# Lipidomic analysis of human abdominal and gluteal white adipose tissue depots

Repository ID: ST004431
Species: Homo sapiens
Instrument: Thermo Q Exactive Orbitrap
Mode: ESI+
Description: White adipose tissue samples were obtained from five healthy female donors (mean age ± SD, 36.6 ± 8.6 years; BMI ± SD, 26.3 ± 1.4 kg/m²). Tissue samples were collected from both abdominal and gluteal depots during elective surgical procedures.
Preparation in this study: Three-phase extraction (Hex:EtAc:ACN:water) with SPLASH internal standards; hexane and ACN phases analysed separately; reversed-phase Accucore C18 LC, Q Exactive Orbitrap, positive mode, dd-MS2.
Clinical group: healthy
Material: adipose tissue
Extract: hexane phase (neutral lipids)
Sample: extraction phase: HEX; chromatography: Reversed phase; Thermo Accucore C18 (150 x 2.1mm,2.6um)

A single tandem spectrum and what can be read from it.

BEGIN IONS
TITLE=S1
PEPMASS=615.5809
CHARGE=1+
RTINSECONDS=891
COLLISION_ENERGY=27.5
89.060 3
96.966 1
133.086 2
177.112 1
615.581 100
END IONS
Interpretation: Likely CCCCCCCCCCCCCCCCCC(=O)NCCNC(=O)CCCCCCCCCCCCCCCCC or a close isomer (C38H76N2O2, [M+Na]+). This ion alone may not settle the call. (p = 0.71)
